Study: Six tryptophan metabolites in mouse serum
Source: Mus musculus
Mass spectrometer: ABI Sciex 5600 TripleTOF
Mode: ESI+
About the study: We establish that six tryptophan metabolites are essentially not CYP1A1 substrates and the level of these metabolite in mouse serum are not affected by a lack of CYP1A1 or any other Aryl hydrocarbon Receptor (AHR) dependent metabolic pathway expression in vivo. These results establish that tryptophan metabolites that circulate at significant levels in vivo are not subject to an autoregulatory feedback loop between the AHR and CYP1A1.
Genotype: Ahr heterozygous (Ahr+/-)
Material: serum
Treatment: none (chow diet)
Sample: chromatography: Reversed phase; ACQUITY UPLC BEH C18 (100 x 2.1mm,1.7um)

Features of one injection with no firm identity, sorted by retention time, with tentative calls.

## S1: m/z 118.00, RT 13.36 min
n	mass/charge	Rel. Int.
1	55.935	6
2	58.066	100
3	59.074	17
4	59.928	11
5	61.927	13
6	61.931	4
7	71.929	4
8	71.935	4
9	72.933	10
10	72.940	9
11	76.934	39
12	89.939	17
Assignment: Likely inorganic or metal-containing ion. This scan alone may not settle the call.

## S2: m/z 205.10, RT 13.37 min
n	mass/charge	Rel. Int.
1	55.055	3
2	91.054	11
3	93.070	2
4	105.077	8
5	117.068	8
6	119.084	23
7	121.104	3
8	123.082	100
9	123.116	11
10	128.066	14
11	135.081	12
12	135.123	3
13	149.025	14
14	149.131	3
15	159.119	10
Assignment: Low-mass fragments fit 123.116 C9H15+, 91.054 C7H7+.

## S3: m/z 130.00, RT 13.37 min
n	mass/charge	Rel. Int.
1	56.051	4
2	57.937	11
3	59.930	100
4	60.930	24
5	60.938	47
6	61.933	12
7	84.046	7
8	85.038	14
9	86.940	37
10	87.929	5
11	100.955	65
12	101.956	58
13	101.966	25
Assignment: Likely inorganic or metal-containing ion.

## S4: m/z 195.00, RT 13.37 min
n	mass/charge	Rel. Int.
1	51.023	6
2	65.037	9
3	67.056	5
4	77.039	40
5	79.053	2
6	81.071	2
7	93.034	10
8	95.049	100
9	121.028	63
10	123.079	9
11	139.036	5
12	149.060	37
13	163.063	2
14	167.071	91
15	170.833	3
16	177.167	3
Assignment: Low-mass fragments fit 121.028 C7H5O2+.

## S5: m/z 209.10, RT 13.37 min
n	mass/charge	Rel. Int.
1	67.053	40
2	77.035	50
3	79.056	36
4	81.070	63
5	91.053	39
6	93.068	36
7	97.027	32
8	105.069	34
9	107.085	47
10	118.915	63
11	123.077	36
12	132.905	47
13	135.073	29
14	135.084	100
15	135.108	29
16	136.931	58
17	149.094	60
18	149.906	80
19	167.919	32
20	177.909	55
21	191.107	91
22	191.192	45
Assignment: Likely inorganic or metal-containing ion. This scan alone may not settle the call.

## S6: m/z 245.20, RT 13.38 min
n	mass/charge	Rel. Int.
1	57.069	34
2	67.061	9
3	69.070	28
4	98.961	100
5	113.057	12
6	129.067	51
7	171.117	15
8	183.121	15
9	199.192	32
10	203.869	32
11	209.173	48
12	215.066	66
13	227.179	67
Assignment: Likely inorganic or metal-containing ion. This scan alone may not settle the call.

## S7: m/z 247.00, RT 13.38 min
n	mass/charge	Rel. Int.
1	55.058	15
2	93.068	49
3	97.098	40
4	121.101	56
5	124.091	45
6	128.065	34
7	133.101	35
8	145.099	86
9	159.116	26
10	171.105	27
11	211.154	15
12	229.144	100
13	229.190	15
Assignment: Likely inorganic or metal-containing ion. This scan alone may not settle the call.

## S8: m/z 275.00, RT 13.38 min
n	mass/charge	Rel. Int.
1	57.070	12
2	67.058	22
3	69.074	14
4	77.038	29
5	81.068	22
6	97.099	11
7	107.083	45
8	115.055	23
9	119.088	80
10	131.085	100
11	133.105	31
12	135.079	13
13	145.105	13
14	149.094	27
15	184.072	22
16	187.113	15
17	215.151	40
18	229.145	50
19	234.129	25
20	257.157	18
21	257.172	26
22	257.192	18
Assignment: Low-mass fragments fit 57.070 C4H9+.

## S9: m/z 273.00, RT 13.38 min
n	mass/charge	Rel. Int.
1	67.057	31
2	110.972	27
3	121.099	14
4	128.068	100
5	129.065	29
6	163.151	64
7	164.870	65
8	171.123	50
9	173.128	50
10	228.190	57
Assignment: Likely inorganic or metal-containing ion. This scan alone may not settle the call.

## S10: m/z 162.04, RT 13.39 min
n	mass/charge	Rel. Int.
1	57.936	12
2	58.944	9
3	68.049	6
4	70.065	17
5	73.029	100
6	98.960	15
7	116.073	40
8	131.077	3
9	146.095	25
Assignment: Low-mass fragments fit 73.029 C3H5O2+.

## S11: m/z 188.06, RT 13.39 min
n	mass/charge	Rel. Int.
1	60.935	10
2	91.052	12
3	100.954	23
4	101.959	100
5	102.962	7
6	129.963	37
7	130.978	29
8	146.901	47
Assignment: Likely inorganic or metal-containing ion.

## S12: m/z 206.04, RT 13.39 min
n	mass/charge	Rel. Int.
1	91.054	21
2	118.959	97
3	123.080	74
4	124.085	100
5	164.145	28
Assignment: Likely inorganic or metal-containing ion. This scan alone may not settle the call.

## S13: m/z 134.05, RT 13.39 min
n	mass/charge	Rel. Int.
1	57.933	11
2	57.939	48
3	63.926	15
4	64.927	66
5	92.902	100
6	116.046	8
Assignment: Likely inorganic or metal-containing ion.

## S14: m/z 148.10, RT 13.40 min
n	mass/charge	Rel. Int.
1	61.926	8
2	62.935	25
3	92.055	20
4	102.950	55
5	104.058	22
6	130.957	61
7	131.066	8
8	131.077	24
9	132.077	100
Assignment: Likely inorganic or metal-containing ion. This scan alone may not settle the call.

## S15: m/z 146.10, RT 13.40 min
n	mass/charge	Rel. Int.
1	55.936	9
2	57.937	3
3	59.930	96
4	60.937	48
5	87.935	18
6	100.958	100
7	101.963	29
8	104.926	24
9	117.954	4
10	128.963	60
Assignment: Likely inorganic or metal-containing ion.

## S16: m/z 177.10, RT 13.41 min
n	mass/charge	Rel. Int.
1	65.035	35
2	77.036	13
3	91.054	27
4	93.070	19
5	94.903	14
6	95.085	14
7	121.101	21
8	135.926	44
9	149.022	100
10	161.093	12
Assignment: Low-mass fragments fit 93.070 C7H9+.

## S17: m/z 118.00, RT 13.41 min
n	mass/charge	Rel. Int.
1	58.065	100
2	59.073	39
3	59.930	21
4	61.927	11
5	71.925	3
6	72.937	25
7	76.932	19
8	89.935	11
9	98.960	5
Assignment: Likely inorganic or metal-containing ion. This scan alone may not settle the call.

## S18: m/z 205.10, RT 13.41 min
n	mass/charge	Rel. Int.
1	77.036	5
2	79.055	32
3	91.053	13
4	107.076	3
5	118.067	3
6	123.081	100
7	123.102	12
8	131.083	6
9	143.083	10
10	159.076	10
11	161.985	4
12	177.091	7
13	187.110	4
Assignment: Low-mass fragments fit 79.055 C6H7+.

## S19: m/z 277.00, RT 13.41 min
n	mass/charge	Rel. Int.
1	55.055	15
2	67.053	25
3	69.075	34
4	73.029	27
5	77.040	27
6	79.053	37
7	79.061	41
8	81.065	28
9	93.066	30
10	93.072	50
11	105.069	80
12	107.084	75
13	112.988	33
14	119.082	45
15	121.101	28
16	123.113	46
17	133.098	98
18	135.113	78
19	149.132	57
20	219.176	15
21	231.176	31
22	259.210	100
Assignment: Low-mass fragments fit 73.029 C3H5O2+.

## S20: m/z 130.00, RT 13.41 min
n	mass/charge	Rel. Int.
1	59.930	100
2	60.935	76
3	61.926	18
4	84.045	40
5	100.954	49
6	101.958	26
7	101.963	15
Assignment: Likely inorganic or metal-containing ion.

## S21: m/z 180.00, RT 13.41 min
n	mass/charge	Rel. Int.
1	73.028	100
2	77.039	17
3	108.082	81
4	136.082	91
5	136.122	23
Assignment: No confident match or formula.

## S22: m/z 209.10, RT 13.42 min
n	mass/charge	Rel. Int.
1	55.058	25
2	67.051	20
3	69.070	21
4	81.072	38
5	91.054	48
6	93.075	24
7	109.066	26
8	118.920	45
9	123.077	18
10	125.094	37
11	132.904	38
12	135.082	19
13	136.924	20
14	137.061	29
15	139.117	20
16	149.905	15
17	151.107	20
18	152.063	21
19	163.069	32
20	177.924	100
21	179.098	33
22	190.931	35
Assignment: Likely inorganic or metal-containing ion. This scan alone may not settle the call.
